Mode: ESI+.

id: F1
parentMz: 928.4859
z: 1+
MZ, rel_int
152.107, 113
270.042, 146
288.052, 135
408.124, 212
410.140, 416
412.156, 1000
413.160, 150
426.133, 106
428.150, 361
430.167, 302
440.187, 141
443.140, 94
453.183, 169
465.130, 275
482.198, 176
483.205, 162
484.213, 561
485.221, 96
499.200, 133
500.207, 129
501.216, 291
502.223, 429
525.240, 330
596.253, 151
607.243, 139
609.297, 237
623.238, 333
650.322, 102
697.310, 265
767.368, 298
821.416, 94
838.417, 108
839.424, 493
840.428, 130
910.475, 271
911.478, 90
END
Ion formula probably C46H74NO18+. This scan alone may not settle the call. tR 702 s.
Peak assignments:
152.107 C9H14NO+
408.124 C16H24O12+•
410.140 C16H26O12+•
426.133 C26H20NO5+
443.140 C16H27O14+
453.183 C33H25O2+
482.198 C20H34O13+•
483.205 C20H35O13+
485.221 C20H37O13+
499.200 C20H35O14+
500.207 C30H30NO6+
501.216 C20H37O14+
525.240 C22H39NO13+•
596.253 C25H42NO15+
607.243 C23H43O18+
650.322 C26H52NO17+
767.368 C35H59O18+
838.417 C42H64NO16+ loss of C4H10O2
910.475 C46H72NO17+ loss of H2O

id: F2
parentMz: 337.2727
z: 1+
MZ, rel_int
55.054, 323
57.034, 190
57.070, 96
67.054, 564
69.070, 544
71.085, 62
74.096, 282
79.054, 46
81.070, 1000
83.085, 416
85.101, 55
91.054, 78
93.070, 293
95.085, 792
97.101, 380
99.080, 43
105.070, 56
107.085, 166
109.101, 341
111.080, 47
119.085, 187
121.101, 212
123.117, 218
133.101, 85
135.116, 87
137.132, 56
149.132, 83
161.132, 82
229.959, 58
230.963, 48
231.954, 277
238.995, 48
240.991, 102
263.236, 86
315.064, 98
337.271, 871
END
A weak lead: MG 18:2, C21H38O4, [M+H-H2O]+. tR 702 s.
Peak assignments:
55.054 C4H7+
57.034 C3H5O+
57.070 C4H9+
67.054 C5H7+
69.070 C5H9+
71.085 C5H11+
79.054 C6H7+
81.070 C6H9+
83.085 C6H11+
85.101 C6H13+
91.054 C7H7+
93.070 C7H9+
95.085 C7H11+
97.101 C7H13+
99.080 C6H11O+
105.070 C8H9+
107.085 C8H11+
109.101 C8H13+
111.080 C7H11O+
119.085 C9H11+
123.117 C9H15+
133.101 C10H13+
135.116 C10H15+
137.132 C10H17+
149.132 C11H17+
161.132 C12H17+
263.236 C18H31O+ loss of C3H6O2
337.271 C21H37O3+ precursor

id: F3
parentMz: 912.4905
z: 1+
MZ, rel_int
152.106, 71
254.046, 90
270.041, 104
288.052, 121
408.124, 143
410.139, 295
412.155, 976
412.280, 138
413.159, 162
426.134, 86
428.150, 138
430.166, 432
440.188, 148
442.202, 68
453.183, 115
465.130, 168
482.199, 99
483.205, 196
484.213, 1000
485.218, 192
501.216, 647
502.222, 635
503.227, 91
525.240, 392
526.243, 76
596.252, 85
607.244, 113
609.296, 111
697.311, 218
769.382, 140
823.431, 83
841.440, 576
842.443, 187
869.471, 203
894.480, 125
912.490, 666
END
Neutral losses: H2O to 894.480. Low-mass fragments fit 152.106 C9H14NO+. tR 703 s.

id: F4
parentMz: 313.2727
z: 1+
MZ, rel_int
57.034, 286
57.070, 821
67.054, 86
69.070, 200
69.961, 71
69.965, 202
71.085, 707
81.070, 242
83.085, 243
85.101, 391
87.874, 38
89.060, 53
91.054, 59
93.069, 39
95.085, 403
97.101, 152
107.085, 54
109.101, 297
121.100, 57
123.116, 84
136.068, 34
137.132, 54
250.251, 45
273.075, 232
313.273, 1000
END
Likely the lipid MG 16:0 (C19H38O4, [M+H-H2O]+). tR 703 s.
Peak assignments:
57.034 C3H5O+
57.070 C4H9+
67.054 C5H7+
69.070 C5H9+
71.085 C5H11+
81.070 C6H9+
83.085 C6H11+
85.101 C6H13+
91.054 C7H7+
93.069 C7H9+
95.085 C7H11+
97.101 C7H13+
107.085 C8H11+
109.101 C8H13+
123.116 C9H15+
137.132 C10H17+
313.273 C19H37O3+ precursor

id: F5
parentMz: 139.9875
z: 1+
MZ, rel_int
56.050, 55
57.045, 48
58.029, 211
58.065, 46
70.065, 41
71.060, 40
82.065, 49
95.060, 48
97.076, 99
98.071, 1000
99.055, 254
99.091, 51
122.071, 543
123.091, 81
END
No annotation. tR 704 s.

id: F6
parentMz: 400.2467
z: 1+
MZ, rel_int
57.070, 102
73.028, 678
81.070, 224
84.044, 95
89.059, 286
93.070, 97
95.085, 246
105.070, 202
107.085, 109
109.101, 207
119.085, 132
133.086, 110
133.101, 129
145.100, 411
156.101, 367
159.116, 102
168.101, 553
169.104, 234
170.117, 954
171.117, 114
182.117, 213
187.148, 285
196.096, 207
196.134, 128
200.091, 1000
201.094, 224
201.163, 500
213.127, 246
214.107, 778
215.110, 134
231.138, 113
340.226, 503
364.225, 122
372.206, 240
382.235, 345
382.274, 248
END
Ion formula C24H34NO4+; adduct and structure open. This scan alone may not settle the call. tR 705 s.
Peak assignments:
57.070 C4H9+
73.028 C3H5O2+
81.070 C6H9+
84.044 C4H6NO+
93.070 C7H9+
95.085 C7H11+
105.070 C8H9+
107.085 C8H11+
109.101 C8H13+
119.085 C9H11+
133.101 C10H13+
145.100 C11H13+
156.101 C8H14NO2+
159.116 C12H15+
168.101 C9H14NO2+
170.117 C9H16NO2+
171.117 C13H15+
182.117 C10H16NO2+
187.148 C14H19+
196.096 C10H14NO3+
200.091 C9H14NO4+
201.163 C15H21+
213.127 C15H17O+
214.107 C10H16NO4+
231.138 C15H19O2+
340.226 C22H30NO2+ loss of C2H4O2
364.225 C24H30NO2+ loss of 2 H2O
382.235 C24H32NO3+ loss of H2O

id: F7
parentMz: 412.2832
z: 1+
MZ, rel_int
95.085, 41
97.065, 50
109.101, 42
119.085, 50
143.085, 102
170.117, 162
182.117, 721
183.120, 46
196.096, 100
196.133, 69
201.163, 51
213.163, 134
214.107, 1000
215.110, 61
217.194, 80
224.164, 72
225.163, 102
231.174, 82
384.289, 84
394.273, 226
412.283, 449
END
Ion formula C26H38NO3+; adduct and structure open. tR 706 s.
Peak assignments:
95.085 C7H11+
97.065 C6H9O+
109.101 C8H13+
119.085 C9H11+
143.085 C11H11+
170.117 C9H16NO2+
182.117 C10H16NO2+
196.096 C10H14NO3+
196.133 C11H18NO2+
201.163 C15H21+
213.163 C16H21+
217.194 C16H25+
224.164 C13H22NO2+
225.163 C17H21+
231.174 C16H23O+
384.289 C25H38NO2+ loss of CO
394.273 C26H36NO2+ loss of H2O
412.283 C26H38NO3+ precursor

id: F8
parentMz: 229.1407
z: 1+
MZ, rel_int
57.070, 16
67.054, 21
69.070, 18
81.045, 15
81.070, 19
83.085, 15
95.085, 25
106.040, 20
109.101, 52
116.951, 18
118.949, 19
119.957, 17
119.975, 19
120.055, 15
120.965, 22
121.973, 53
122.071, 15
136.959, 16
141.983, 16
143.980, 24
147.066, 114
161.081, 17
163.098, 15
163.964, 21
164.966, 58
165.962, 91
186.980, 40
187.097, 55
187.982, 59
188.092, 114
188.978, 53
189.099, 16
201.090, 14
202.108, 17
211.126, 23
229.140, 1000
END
Low-mass fragments fit 122.071 C6H8N3+, 120.055 C6H6N3+, 106.040 C5H4N3+, 81.045 C4H5N2+, 57.070 C4H9+. tR 707 s.

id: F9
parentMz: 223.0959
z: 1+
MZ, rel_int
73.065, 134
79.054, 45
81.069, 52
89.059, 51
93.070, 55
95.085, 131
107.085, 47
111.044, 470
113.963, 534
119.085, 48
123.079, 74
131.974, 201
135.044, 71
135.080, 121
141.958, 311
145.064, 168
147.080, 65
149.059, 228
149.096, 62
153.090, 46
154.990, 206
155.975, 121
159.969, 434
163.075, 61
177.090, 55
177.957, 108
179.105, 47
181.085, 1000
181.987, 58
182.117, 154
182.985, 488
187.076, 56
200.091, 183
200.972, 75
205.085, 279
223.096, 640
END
Ion formula C12H15O4+; adduct and structure open. This scan alone may not settle the call. tR 709 s.

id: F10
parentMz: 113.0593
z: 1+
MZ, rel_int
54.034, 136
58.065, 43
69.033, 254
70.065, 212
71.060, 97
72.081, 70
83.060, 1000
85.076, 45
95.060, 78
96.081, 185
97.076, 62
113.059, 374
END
Low-mass fragments fit 83.060 C4H7N2+, 71.060 C3H7N2+, 69.033 C4H5O+, 54.034 C3H4N+. tR 712 s.

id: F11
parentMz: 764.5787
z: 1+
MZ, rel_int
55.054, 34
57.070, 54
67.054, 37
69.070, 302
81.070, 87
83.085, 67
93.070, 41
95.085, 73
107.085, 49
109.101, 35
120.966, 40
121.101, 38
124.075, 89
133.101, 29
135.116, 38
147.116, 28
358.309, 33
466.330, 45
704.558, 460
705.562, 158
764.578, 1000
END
Neutral losses: C2H4O2 to 704.558. Low-mass fragments fit 147.116 C11H15+, 135.116 C10H15+, 133.101 C10H13+, 124.075 C7H10NO+, 109.101 C8H13+, 107.085 C8H11+, 95.085 C7H11+, 93.070 C7H9+, 83.085 C6H11+, 81.070 C6H9+, 69.070 C5H9+, 67.054 C5H7+, 57.070 C4H9+, 55.054 C4H7+. tR 713 s.

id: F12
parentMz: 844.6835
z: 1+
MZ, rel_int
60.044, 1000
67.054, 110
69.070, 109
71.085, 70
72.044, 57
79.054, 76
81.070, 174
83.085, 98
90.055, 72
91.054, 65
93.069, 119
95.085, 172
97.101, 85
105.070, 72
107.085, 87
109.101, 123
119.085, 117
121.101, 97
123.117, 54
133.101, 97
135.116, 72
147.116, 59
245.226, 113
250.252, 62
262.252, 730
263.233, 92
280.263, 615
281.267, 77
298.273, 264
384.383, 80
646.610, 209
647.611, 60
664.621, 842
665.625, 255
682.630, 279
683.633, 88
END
A weak lead: HexCer 42:1;O4, C48H93NO10, [M+H]+. tR 713 s.
Peak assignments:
60.044 C2H6NO+
67.054 C5H7+
69.070 C5H9+
71.085 C5H11+
72.044 C3H6NO+
79.054 C6H7+
81.070 C6H9+
83.085 C6H11+
90.055 C3H8NO2+
91.054 C7H7+
93.069 C7H9+
95.085 C7H11+
97.101 C7H13+
105.070 C8H9+
107.085 C8H11+
109.101 C8H13+
119.085 C9H11+
123.117 C9H15+
133.101 C10H13+
135.116 C10H15+
147.116 C11H15+
245.226 C18H29+
250.252 C17H32N+
262.252 C18H32N+
280.263 C18H34NO+
298.273 C18H36NO2+
384.383 C24H50NO2+
646.610 C42H80NO3+
664.621 C42H82NO4+
682.630 C42H84NO5+

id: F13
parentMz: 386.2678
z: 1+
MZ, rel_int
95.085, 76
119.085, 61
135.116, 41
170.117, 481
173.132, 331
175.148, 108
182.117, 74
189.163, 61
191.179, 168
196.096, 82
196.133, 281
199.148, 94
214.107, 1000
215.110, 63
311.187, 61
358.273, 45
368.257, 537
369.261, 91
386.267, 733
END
Likely formula C24H35NO3 ([M+H]+, ion C24H36NO3+). tR 714 s.
Peak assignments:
95.085 C7H11+
119.085 C9H11+
135.116 C10H15+
170.117 C9H16NO2+
173.132 C13H17+
175.148 C13H19+
182.117 C10H16NO2+
189.163 C14H21+
191.179 C14H23+
196.096 C10H14NO3+
196.133 C11H18NO2+
199.148 C15H19+
358.273 C23H36NO2+ loss of CO
368.257 C24H34NO2+ loss of H2O
386.267 C24H36NO3+ precursor

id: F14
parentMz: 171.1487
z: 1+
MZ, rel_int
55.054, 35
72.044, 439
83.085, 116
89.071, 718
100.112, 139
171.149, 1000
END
Likely formula C9H18N2O ([M+H]+, ion C9H19N2O+). tR 715 s.
Chance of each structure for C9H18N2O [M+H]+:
3-Cyclohexyl-1,1-dimethylurea, CN(C)C(=O)NC1CCCCC1 27%
not listed 73%
Peak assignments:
55.054 C4H7+
72.044 C3H6NO+ loss of C6H13N
83.085 C6H11+ loss of C3H8N2O
89.071 C3H9N2O+ loss of C6H10
100.112 C6H14N+ loss of C3H5NO
171.149 C9H19N2O+ precursor

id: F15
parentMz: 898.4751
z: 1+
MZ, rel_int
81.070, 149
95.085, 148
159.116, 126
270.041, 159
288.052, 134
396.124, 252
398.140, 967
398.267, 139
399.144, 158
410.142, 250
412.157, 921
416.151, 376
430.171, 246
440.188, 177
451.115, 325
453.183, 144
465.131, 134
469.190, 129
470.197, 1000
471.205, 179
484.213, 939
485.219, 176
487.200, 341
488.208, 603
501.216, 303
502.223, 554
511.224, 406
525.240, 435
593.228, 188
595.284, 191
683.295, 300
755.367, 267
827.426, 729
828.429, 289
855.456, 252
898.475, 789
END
Low-mass fragments fit 159.116 C12H15+, 95.085 C7H11+, 81.070 C6H9+. tR 715 s.

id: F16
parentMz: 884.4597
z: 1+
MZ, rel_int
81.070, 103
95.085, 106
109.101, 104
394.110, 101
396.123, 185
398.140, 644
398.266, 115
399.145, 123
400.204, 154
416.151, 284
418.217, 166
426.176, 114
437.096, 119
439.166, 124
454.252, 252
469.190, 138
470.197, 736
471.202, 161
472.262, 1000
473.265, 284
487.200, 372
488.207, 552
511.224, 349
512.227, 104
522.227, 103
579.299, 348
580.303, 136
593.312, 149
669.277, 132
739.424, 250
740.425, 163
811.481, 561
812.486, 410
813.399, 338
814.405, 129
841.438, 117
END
Low-mass fragments fit 109.101 C8H13+, 95.085 C7H11+, 81.070 C6H9+. tR 715 s.

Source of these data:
Source: Alternaria
MS platform: Q Exactive
Method: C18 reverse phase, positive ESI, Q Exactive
Extract: ethyl acetate
Material: fungal culture extract
Time: 3 weeks
Study: Chemical and Genetic Fungal Diversity
